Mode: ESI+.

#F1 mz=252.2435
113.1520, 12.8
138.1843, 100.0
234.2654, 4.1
The ion is C15H30N3+. A better scan would help confirm this. Much of the strong signal is not assigned to this ion. It comes off at 5248 s.

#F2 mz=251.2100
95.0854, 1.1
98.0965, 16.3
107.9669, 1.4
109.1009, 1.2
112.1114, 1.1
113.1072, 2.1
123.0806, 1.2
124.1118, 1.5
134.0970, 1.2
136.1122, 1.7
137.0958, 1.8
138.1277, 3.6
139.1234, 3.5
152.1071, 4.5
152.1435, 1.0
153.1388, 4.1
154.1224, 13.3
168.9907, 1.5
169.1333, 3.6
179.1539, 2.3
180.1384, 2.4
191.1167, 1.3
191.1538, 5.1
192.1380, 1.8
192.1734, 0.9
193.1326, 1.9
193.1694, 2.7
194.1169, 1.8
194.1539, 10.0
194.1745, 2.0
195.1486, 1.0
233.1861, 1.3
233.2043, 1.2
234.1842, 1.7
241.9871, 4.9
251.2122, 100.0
Losses from the precursor: NH3 to 234.1842, C3H9N to 192.1380. Tentative formulas, best first: C15H27N2O+ (score 0.55, explains 87%). Top candidate: [M+H]+ of C15H26N2O. If C15H27N2O+: peaks explained: 234.1842 C15H24NO+, 195.1486 C11H19N2O+, 194.1539 C12H20NO+, 193.1694 C12H21N2+, 193.1326 C11H17N2O+, 192.1380 C12H18NO+, 191.1538 C12H19N2+, 180.1384 C11H18NO+, 179.1539 C11H19N2+, 169.1333 C9H17N2O+, 154.1224 C9H16NO+, 153.1388 C9H17N2+, 152.1435 C10H18N+, 152.1071 C9H14NO+, 139.1234 C8H15N2+, 138.1277 C9H16N+, 137.0958 C9H13O+, 136.1122 C9H14N+, 134.0970 C9H12N+, 124.1118 C8H14N+, 123.0806 C8H11O+, 113.1072 C6H13N2+, 112.1114 C7H14N+, 109.1009 C8H13+, 98.0965 C6H12N+, 95.0854 C7H11+. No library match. It comes off at 5251 s.

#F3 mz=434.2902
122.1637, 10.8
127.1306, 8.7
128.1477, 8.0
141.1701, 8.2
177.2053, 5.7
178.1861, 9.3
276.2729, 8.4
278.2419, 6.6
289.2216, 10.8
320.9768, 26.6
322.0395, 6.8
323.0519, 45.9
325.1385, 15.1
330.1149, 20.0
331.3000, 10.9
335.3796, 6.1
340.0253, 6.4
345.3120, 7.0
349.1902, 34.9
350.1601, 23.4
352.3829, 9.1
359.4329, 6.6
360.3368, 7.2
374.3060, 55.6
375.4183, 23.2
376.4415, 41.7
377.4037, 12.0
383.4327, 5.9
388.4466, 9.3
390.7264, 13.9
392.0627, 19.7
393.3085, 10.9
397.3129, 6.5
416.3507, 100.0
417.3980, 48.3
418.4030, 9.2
Best ion formula, uncertain: C25H40NO5+. Much of the strong signal is not assigned to this ion. It comes off at 5253 s.

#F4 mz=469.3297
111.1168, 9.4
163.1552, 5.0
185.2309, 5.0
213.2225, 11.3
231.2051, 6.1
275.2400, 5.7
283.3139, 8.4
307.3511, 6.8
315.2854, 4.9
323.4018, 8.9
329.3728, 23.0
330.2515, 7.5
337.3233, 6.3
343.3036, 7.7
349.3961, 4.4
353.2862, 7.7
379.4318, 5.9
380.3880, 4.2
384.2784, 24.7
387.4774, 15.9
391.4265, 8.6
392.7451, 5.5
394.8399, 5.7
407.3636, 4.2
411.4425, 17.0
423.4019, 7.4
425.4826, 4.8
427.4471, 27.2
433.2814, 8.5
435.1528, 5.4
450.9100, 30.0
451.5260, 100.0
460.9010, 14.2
By mass alone: 163.1552 C6H19N4O+, 111.1168 C8H15+. No formula scored well. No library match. It comes off at 5254 s.

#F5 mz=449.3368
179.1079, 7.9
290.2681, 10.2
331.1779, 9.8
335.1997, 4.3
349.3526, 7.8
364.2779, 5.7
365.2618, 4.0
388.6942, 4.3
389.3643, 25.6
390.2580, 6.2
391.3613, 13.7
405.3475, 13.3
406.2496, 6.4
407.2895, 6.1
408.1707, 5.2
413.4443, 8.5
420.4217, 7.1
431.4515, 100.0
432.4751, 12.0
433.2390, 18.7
Best ion formula, uncertain: C26H45N2O4+. A better scan would help confirm this. Much of the strong signal is not assigned to this ion. It comes off at 5257 s.

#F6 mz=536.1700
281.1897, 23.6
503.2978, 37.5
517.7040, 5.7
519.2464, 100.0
Likely siloxane background ion. A better scan would help confirm this. It comes off at 5258 s.

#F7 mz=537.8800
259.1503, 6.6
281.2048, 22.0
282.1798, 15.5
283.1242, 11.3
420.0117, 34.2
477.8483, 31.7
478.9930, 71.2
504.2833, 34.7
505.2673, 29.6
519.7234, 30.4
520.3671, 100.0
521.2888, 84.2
Likely inorganic or metal-containing ion. A better scan would help confirm this. It comes off at 5263 s.

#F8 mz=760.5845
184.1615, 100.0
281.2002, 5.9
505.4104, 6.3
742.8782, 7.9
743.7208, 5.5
The ion is C42H83NO8P+. A better scan would help confirm this. Much of the strong signal is not assigned to this ion. It comes off at 5265 s.

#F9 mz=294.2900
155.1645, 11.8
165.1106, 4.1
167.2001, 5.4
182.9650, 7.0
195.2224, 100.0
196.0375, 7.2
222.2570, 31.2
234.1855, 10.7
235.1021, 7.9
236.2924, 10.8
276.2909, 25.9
The ion is C18H36N3+. A better scan would help confirm this. Much of the strong signal is not assigned to this ion. It comes off at 5269 s.

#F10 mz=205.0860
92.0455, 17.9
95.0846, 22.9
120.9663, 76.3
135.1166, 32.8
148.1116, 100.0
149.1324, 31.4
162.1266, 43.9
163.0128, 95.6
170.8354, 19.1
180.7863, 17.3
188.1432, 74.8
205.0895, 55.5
Best ion formula, uncertain: C12H13O3+. A better scan would help confirm this. It comes off at 5270 s.

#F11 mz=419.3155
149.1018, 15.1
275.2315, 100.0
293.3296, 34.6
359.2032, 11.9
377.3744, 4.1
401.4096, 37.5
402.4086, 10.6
Best ion formula, uncertain: C26H43O4+. A better scan would help confirm this. Much of the strong signal is not assigned to this ion. It comes off at 5279 s.

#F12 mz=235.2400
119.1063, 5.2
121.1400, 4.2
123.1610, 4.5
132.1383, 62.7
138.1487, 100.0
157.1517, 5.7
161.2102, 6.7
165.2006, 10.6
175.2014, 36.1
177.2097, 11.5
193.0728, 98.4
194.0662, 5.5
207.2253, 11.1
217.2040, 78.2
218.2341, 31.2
By mass alone: 132.1383 C7H18NO+. No formula scored well. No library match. It comes off at 5280 s.

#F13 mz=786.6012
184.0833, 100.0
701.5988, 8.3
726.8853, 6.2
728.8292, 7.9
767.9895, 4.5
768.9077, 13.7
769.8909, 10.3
Best ion formula, uncertain: C44H85NO8P+. A better scan would help confirm this. It comes off at 5282 s.

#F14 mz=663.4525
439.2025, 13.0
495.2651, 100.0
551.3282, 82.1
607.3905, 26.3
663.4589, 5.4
[M+H]+ of C42H63O4P, probably Tris(2,4-di-tert-butylphenyl)phosphate, CC(C)(C)c1ccc(OP(=O)(Oc2ccc(C(C)(C)C)cc2C(C)(C)C)Oc2ccc(C(C)(C)C)cc2C(C)(C)C)c(C(C)(C)C)c1. Class: Organic phosphoric acids and derivatives. It comes off at 5287 s.
Candidates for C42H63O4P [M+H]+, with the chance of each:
Tris(2,4-di-tert-butylphenyl)phosphate, CC(C)(C)c1ccc(OP(=O)(Oc2ccc(C(C)(C)C)cc2C(C)(C)C)Oc2ccc(C(C)(C)C)cc2C(C)(C)C)c(C(C)(C)C)c1 (0.80)
tris(3,5-ditert-butylphenyl) phosphate, CC(C)(C)c1cc(OP(=O)(Oc2cc(C(C)(C)C)cc(C(C)(C)C)c2)Oc2cc(C(C)(C)C)cc(C(C)(C)C)c2)cc(C(C)(C)C)c1 (0.04)
something else (0.16)
Annotated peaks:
m/z 439.2025 C26H32O4P+
m/z 495.2651 C30H40O4P+
m/z 551.3282 C34H48O4P+
m/z 607.3905 C38H56O4P+ (C4H8 lost)
m/z 663.4589 C42H64O4P+ (precursor)

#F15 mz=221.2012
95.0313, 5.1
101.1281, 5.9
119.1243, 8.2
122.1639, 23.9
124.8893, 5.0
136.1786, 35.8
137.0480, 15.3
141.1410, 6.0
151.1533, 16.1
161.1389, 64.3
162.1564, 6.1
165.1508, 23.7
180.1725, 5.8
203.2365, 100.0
Best ion formula, uncertain: C14H25N2+. Another ion of the same compound would help confirm this. Much of the strong signal is not assigned to this ion. It comes off at 5290 s.

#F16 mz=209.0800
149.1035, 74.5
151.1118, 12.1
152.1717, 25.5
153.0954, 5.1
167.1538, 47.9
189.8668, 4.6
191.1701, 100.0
Best ion formula, uncertain: C11H13O4+. A better scan would help confirm this. Much of the strong signal is not assigned to this ion. It comes off at 5295 s.

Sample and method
Organism: Homo sapiens
Mass spectrometer: LTQ Orbitrap Velos
Method: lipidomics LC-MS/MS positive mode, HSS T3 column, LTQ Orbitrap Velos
Time: 48 h
Treatment: icMERS-CoV infection
Material: primary human airway epithelial cells
Data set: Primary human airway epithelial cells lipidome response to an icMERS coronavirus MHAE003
